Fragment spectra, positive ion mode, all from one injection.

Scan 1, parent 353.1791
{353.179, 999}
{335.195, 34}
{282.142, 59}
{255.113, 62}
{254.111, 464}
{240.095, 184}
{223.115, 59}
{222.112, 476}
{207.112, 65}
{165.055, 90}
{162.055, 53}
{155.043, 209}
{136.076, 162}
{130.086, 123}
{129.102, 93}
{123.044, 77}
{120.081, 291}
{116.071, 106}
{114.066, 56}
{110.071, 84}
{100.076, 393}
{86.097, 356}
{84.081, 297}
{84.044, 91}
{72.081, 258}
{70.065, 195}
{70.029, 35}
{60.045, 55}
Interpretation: [M+Na]+ of C14H26N4O5; a weak lead is Asn-Val-Val, CC(C)C(NC(=O)C(NC(=O)C(N)CC(N)=O)C(C)C)C(=O)O or something close to it. This ion alone may not settle the call. (p = 0.51). Elutes at 0.8 min.

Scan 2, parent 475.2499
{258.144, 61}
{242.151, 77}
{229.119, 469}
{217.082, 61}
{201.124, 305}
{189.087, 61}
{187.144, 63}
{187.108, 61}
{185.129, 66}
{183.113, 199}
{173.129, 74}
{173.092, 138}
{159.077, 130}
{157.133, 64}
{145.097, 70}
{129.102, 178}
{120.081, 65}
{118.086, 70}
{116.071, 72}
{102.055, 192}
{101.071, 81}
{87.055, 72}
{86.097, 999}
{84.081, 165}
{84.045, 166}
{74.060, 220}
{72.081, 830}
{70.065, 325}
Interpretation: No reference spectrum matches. Formula candidates: C19H35N6O8+, score 0.09. Low-mass fragments fit 86.097 C5H12N+, 72.081 C4H10N+, 70.065 C4H8N+. Elutes at 1.1 min.

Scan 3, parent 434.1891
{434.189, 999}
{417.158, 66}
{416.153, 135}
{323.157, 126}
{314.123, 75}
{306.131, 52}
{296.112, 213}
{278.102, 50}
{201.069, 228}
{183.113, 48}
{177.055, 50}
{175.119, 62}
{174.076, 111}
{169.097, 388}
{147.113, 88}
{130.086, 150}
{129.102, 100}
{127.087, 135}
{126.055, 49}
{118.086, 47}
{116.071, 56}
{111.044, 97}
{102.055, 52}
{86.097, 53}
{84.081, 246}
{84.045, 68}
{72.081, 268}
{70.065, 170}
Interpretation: Ion C17H32N5O4S2+, likely [M+H]+ of C17H31N5O4S2; structure open. This scan alone may not settle the call. (p = 0.81). Elutes at 0.3 min.

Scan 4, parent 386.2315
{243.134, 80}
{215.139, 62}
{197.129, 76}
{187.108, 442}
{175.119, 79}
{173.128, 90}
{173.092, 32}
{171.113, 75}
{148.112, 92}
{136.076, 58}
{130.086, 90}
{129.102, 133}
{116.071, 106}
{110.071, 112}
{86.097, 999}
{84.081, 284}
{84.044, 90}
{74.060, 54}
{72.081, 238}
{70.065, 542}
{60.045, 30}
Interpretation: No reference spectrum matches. No formula scored well. Low-mass fragments fit 86.097 C5H12N+, 84.081 C5H10N+, 70.065 C4H8N+. Elutes at 1.4 min.

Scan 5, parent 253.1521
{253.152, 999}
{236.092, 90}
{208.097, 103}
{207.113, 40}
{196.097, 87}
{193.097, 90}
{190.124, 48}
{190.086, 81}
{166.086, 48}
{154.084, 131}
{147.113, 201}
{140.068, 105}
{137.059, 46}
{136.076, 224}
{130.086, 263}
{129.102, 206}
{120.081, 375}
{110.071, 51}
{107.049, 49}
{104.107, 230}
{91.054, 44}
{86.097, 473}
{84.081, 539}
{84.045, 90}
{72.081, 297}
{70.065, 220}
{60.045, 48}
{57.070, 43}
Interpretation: Ion formula probably C11H22N2NaO3+. (p = 0.53). Elutes at 1.2 min.

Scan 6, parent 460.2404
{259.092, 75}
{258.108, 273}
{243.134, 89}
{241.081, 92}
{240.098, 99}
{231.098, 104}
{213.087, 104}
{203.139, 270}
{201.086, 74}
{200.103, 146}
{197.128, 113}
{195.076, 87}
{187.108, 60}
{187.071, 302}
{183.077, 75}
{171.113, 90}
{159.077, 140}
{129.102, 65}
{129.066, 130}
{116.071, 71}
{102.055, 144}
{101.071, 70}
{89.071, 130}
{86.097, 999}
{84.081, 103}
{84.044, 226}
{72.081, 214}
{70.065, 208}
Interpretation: Ion C19H34N5O8+, likely [M+H]+ of C19H33N5O8; structure open. This scan alone may not settle the call. (p = 0.81). Elutes at 1.1 min.

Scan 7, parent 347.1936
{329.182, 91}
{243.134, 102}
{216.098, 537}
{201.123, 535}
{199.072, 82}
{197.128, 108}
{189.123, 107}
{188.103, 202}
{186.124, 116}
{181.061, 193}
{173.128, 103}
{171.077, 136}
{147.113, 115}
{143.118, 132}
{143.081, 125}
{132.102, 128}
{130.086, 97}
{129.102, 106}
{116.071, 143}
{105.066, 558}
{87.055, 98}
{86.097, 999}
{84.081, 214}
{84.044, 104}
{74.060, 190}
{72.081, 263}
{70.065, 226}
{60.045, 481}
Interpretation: [M+H]+ of C14H26N4O6; a weak lead is Ser-Gln-Ile, CCC(C)C(NC(=O)C(CCC(N)=O)NC(=O)C(N)CO)C(=O)O or something close to it. (p = 0.51). Elutes at 0.6 min.
Chance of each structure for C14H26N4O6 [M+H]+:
- Ser-Gln-Ile, CCC(C)C(NC(=O)C(CCC(N)=O)NC(=O)C(N)CO)C(=O)O, p=0.12
- Gln-Ser-Ile, CCC(C)C(NC(=O)C(CO)NC(=O)C(N)CCC(N)=O)C(=O)O, p=0.05
- Ser-Gln-Leu, CC(C)CC(NC(=O)C(CCC(N)=O)NC(=O)C(N)CO)C(=O)O, p=0.04
- Gln-Ser-Leu, CC(C)CC(NC(=O)C(CO)NC(=O)C(N)CCC(N)=O)C(=O)O, p=0.03
- not listed, p=0.76

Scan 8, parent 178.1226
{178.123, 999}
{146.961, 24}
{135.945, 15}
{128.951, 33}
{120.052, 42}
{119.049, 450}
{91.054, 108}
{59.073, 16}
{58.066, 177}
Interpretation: The ion is C11H16NO+. This scan alone may not settle the call. (p = 0.98). Elutes at 1.1 min.
Chance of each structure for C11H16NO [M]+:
- (2-formylphenyl)methyl-trimethylazanium, C[N+](C)(C)Cc1ccccc1C=O, p=0.34
- (3-formylphenyl)methyl-trimethylazanium, C[N+](C)(C)Cc1cccc(C=O)c1, p=0.17
- trimethyl(phenacyl)azanium, C[N+](C)(C)CC(=O)c1ccccc1, p=0.07
- (4-formylphenyl)methyl-trimethylazanium, C[N+](C)(C)Cc1ccc(C=O)cc1, p=0.05
- not listed, p=0.37

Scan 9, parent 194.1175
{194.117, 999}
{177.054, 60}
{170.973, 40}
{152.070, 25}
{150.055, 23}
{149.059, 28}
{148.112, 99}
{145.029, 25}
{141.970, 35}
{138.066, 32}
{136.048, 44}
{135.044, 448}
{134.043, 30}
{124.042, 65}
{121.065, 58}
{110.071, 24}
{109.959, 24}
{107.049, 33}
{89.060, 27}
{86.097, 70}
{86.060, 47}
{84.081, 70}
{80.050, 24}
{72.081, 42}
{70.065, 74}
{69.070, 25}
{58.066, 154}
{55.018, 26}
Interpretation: Ion C11H16NO2+, likely [M+H]+ of C11H15NO2; structure open. (p = 0.82). Elutes at 0.8 min.

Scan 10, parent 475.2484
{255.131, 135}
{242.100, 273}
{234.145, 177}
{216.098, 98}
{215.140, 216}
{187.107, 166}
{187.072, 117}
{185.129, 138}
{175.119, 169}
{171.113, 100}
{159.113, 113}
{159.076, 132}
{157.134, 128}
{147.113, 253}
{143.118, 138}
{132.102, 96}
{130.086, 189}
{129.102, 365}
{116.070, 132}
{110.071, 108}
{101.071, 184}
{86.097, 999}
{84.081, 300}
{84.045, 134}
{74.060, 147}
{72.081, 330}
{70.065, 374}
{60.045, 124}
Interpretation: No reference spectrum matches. No formula scored well. Low-mass fragments fit 86.097 C5H12N+, 72.081 C4H10N+, 70.065 C4H8N+. Elutes at 0.7 min.

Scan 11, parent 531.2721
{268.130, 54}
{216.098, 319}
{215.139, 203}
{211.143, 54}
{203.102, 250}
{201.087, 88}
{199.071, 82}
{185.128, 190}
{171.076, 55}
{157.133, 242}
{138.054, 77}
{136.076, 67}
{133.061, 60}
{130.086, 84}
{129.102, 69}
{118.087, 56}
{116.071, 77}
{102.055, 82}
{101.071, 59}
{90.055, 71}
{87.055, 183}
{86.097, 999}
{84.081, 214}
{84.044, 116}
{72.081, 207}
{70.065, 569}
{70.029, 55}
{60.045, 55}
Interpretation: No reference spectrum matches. No formula scored well. Low-mass fragments fit 157.133 C8H17N2O+, 86.097 C5H12N+, 70.065 C4H8N+. Elutes at 1.1 min.

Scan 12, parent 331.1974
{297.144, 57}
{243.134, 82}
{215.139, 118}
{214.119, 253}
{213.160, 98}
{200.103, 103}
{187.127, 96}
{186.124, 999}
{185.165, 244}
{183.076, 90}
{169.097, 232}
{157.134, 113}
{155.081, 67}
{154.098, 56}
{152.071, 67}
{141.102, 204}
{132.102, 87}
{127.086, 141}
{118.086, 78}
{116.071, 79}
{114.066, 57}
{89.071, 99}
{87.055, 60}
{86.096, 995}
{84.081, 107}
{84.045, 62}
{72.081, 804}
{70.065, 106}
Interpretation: [M+H]+ of C14H26N4O5; a weak lead is Asn-Val-Val, CC(C)C(NC(=O)C(NC(=O)C(N)CC(N)=O)C(C)C)C(=O)O or something close to it. Likely class: Polypeptides. (p = 0.52). Elutes at 0.8 min.
Chance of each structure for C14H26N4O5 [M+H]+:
- Asn-Val-Val, CC(C)C(NC(=O)C(NC(=O)C(N)CC(N)=O)C(C)C)C(=O)O, p=0.37
- not listed, p=0.63

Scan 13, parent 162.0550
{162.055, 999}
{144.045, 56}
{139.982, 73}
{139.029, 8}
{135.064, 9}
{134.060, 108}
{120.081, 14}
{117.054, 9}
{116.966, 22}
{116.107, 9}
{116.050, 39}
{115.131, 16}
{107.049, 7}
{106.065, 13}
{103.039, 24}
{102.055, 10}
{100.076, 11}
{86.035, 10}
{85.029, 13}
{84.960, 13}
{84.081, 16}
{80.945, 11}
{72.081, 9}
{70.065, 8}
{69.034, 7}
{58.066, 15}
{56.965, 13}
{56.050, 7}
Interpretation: Ion C9H8NO2+, likely [M+H]+ of C9H7NO2; structure open. (p = 0.74). Elutes at 0.5 min.
Chance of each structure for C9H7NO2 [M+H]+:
- 3-hydroxy-1H-quinolin-2-one, O=c1[nH]c2ccccc2cc1O, p=0.08
- 5-Methylisatin, Cc1ccc2c(c1)C(=O)C(=O)N2, p=0.03
- not listed, p=0.89

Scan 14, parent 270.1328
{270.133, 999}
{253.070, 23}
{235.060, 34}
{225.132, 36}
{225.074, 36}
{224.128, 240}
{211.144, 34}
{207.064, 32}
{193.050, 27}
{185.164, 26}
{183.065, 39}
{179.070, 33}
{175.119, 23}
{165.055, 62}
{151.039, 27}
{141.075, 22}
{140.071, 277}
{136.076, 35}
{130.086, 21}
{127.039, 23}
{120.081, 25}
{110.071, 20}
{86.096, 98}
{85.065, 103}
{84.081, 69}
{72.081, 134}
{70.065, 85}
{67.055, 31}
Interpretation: Ion C13H20NO5+, likely [M+H]+ of C13H19NO5; structure open. This scan alone may not settle the call. (p = 0.71). Elutes at 0.9 min.

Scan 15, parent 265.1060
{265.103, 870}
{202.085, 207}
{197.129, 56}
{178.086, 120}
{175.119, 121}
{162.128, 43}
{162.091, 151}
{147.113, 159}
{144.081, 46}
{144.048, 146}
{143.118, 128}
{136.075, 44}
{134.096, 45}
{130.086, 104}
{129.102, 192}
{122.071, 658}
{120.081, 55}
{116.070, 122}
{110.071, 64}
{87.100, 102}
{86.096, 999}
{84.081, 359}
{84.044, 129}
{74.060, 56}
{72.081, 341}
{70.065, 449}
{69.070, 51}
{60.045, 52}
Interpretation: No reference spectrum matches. No formula scored well. Low-mass fragments fit 122.071 C6H8N3+, 86.096 C5H12N+, 70.065 C4H8N+. Elutes at 1.2 min.

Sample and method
Source: Mus musculus
MS platform: Q Exactive
Study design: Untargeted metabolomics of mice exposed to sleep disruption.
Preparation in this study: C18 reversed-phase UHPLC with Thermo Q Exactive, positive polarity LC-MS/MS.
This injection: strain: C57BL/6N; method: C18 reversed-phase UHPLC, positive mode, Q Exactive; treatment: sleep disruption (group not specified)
Data set: ONR MouseStudy
Tags: Sleep disruption
Repository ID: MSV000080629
